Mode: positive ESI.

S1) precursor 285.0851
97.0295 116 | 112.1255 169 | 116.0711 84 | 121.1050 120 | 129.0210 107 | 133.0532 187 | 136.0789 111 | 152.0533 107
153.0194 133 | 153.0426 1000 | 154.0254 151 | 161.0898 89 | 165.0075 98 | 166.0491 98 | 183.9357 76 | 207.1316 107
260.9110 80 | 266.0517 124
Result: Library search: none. Formula: undetermined. Losses from the precursor: C5H8O4 to 153.0426. Fragments with one fitting formula: 116.0711 C5H10NO2+. RT = 0.8 min

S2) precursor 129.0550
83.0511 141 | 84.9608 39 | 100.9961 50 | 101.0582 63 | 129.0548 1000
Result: Tentative composition C6H9O3+. RT = 1.4 min

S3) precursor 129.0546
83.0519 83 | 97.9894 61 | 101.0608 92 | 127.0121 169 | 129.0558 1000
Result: Ion C6H9O3+, likely [M+H]+ of C6H8O3; structure open. RT = 2.0 min

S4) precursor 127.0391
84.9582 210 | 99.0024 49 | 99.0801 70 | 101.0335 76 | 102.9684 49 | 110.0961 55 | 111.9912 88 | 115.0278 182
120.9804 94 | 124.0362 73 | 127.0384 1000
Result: Tentative composition C6H7O3+. This scan alone may not settle the call. RT = 2.8 min

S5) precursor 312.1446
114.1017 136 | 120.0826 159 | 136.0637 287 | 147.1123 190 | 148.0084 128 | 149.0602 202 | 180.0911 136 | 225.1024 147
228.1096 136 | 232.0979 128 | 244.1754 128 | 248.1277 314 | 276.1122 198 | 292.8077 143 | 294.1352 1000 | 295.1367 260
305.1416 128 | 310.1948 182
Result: Tentative composition C15H22NO6+. Some main peaks are unassigned, so the spectrum may be mixed. RT = 3.0 min

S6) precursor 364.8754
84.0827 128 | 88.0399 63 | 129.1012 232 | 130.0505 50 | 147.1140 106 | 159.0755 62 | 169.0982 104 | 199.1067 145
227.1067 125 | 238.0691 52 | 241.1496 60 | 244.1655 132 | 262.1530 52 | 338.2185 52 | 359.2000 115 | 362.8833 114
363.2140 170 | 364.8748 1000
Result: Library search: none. Formula: undetermined. Fragments with one fitting formula: 130.0505 C5H8NO3+, 88.0399 C3H6NO2+. RT = 3.0 min

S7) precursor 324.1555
84.0803 71 <C5H10N+> | 110.0720 66 <C5H8N3+> | 120.0802 380 <C8H10N+> | 121.0832 49 | 129.0998 47 | 131.0820 479 <C5H11N2O2+ loss of C10H11NO3> | 159.0515 46 | 159.0763 1000 <C6H11N2O3+ loss of C9H11NO2>
160.0786 98 | 166.0867 633 <C9H12NO2+ loss of C6H10N2O3> | 207.1161 49 | 235.1053 78 | 242.1385 47 <C12H20NO4+ loss of C3H2N2O> | 253.1175 468 | 254.1192 129 | 306.1438 186
316.9135 46 | 324.1543 392 <C15H22N3O5+ precursor>
Result: Tentative composition C15H22N3O5+. This spectrum alone may not be enough to confirm it. (p = 0.60). RT = 3.0 min.
Candidates for C15H21N3O5 [M+H]+, with the chance of each: 0.33 Ala-Ala-Tyr, CC(N)C(=O)NC(C)C(=O)NC(Cc1ccc(O)cc1)C(=O)O; 0.67 other

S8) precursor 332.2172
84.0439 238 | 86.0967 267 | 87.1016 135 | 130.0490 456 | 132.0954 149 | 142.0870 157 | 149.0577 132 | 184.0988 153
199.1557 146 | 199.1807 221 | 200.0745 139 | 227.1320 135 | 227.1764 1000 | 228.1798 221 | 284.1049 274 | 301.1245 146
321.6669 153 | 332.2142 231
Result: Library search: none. Formula: undetermined. Fragments with one fitting formula: 142.0870 C7H12NO2+, 86.0967 C5H12N+. RT = 3.0 min

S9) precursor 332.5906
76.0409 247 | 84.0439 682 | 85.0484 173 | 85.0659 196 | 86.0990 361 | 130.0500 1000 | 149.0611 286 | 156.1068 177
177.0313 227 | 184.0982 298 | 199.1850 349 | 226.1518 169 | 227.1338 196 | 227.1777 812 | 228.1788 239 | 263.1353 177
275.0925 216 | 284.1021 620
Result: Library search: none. Formula: undetermined. Fragments with one fitting formula: 130.0500 C5H8NO3+. RT = 3.0 min

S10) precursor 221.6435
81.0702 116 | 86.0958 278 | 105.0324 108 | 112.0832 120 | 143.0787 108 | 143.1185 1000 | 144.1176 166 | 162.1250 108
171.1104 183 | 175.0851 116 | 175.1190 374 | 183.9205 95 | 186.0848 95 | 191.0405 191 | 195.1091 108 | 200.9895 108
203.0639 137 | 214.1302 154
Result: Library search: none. Formula: undetermined. RT = 3.0 min

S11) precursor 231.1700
85.0277 1000 <C4H5O2+ loss of C7H18N2O> | 86.0995 93 | 99.0494 89 | 132.1017 143 <C6H14NO2+ loss of C5H9NO> | 133.1051 86 | 147.1163 150 | 157.0732 93 | 171.0400 129
173.0806 104 | 180.0909 86 | 185.1643 150 | 189.0286 89 | 198.0789 96 | 214.1343 121 | 222.1272 136 | 223.1063 86
226.0485 150 | 231.1708 811 <C11H23N2O3+ precursor>
Result: Ion C11H23N2O3+, likely [M+H]+ of C11H22N2O3; structure open. This scan alone may not settle the call. (p = 0.73). RT = 3.1 min

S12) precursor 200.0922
109.1020 54 <C8H13+ loss of CHNO4> | 112.0779 161 | 131.0811 74 | 153.0792 101 <C8H11NO2+•> | 154.0863 1000 <C8H12NO2+ loss of CH2O2> | 155.9634 71 | 156.1937 57 | 200.0948 173
Result: Tentative composition C9H14NO4+. (p = 0.90). RT = 3.1 min

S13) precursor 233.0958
84.0452 21 <C4H6NO+ loss of C5H11NO2S> | 84.0803 42 <C5H10N+ loss of C4H7NO3S> | 85.0116 14 <C4H5S+ loss of C5H12N2O3> | 85.0311 24 | 86.0979 16 | 87.0248 20 | 112.0397 38 <C5H6NO2+ loss of C4H11NOS> | 116.0168 19 <C4H6NOS+ loss of C5H11NO2>
130.0500 56 <C5H8NO3+ loss of C4H9NS> | 130.0692 202 <C6H12NS+ loss of C3H5NO3> | 131.0923 18 | 144.0140 16 | 147.1136 15 <C6H15N2O2+ loss of C3H2OS> | 161.9964 17 | 162.0183 14 | 173.0844 14
216.0698 174 <C9H14NO3S+ loss of NH3> | 233.0951 1000 <C9H17N2O3S+ precursor>
Result: Ion C9H17N2O3S+, likely [M+H]+ of C9H16N2O3S; structure open. Class: Carboxylic acids and derivatives. (p = 0.90). RT = 3.2 min.
Candidates for C9H16N2O3S [M+H]+, with the chance of each: 0.06 C=CCCSCC(N)C(=O)NCC(=O)O (in silico); 0.04 CC1(C)CSCC(C(=O)NCC(=O)O)N1 (in silico); 0.90 other

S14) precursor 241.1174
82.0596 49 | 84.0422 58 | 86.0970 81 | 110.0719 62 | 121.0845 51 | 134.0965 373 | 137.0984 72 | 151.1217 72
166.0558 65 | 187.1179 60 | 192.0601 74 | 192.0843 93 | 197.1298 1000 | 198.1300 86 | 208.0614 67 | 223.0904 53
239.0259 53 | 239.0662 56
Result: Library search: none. Formula: undetermined. Fragments with one fitting formula: 134.0965 C9H12N+, 110.0719 C5H8N3+, 86.0970 C5H12N+. RT = 3.2 min

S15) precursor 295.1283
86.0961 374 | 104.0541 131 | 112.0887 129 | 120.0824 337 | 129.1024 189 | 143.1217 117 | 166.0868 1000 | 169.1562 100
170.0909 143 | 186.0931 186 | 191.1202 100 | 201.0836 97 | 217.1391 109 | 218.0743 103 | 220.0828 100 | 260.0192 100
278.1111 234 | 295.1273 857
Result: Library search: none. Formula: undetermined. Losses from the precursor: C5H7NO3 to 166.0868. Fragments with one fitting formula: 166.0868 C9H12NO2+, 129.1024 C6H13N2O+. RT = 3.2 min

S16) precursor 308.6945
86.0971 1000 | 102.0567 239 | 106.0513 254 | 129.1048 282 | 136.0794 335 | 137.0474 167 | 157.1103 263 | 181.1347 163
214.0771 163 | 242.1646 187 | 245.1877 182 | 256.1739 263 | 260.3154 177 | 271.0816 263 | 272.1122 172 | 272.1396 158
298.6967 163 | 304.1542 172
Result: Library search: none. Formula: undetermined. Fragments with one fitting formula: 86.0971 C5H12N+. RT = 3.2 min

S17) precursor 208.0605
97.0504 35 | 116.0506 65 <C8H6N+ loss of C2H4O4> | 143.9990 35 | 144.0488 32 | 162.0555 1000 <C9H8NO2+ loss of CH2O2> | 163.0571 51 | 174.9894 32 | 177.0011 43
184.9800 32 | 185.0254 56 | 190.0496 179 <C10H8NO3+ loss of H2O> | 204.9883 39 | 208.0611 522 <C10H10NO4+ precursor>
Result: Ion C10H10NO4+, likely [M+H]+ of C10H9NO4; structure open. This scan alone may not settle the call. (p = 0.92). RT = 3.3 min

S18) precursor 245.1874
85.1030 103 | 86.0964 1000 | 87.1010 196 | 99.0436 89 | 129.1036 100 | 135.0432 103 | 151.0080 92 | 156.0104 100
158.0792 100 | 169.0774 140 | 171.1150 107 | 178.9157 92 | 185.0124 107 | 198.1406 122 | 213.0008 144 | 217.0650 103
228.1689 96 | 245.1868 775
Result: Tentative composition C12H25N2O3+. This scan alone may not settle the call. RT = 3.5 min

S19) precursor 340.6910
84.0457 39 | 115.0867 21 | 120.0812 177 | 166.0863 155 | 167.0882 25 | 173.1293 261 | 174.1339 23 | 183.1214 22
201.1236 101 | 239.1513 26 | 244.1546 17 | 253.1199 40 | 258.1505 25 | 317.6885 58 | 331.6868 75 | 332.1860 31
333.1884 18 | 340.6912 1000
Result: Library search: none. Formula: undetermined. Fragments with one fitting formula: 120.0812 C8H10N+, 115.0867 C5H11N2O+. RT = 3.5 min

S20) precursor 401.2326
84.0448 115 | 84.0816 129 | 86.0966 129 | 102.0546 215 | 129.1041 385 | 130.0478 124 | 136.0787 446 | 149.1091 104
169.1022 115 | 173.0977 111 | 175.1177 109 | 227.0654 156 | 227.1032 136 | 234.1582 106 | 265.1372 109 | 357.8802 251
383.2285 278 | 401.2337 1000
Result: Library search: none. Formula: undetermined. Fragments with one fitting formula: 169.1022 C13H13+, 86.0966 C5H12N+, 84.0448 C4H6NO+. RT = 3.5 min

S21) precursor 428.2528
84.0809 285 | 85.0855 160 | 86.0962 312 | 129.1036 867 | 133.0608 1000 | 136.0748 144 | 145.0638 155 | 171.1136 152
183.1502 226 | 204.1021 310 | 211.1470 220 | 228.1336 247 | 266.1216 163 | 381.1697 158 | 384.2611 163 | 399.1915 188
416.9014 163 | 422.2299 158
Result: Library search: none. Formula: undetermined. Fragments with one fitting formula: 171.1136 C8H15N2O2+, 86.0962 C5H12N+, 84.0809 C5H10N+. RT = 3.5 min

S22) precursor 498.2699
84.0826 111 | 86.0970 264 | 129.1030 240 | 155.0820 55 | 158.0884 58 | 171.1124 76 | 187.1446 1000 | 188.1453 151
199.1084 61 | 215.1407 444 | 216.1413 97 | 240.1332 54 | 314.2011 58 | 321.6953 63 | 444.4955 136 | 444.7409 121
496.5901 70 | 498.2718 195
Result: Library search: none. Formula: undetermined. Fragments with one fitting formula: 155.0820 C7H11N2O2+, 129.1030 C6H13N2O+, 86.0970 C5H12N+. RT = 3.6 min

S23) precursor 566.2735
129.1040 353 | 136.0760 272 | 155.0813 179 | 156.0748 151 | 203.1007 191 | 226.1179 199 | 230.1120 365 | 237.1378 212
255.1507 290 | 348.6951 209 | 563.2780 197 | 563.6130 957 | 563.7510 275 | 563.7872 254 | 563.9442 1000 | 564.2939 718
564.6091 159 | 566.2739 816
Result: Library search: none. Formula: undetermined. Fragments with one fitting formula: 136.0760 C8H10NO+. RT = 3.6 min

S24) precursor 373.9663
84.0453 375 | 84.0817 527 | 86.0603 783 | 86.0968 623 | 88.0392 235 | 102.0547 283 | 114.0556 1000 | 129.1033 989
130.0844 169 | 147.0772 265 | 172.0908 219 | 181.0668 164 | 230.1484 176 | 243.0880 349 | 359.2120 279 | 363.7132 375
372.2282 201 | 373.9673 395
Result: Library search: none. Formula: undetermined. Fragments with one fitting formula: 147.0772 C5H11N2O3+, 114.0556 C5H8NO2+, 102.0547 C4H8NO2+, 88.0392 C3H6NO2+, 86.0968 C5H12N+, 86.0603 C4H8NO+. RT = 3.7 min

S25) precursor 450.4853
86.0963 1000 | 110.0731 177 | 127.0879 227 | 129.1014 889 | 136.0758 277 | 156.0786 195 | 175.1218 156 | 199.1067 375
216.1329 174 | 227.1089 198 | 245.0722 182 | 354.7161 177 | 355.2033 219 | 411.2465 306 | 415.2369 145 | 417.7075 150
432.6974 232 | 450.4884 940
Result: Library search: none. Formula: undetermined. Fragments with one fitting formula: 136.0758 C8H10NO+, 86.0963 C5H12N+. RT = 3.7 min

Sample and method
Organism or sample type: Mus musculus
Acquired on: Bruker impact HD (Q-TOF)
Study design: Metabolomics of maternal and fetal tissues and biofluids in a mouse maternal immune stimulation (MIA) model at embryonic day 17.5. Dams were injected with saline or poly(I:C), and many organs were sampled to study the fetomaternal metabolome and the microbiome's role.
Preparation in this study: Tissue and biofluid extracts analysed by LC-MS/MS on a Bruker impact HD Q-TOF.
This injection: treatment: saline (vehicle control); material: colon; time: embryonic day 17.5
Title: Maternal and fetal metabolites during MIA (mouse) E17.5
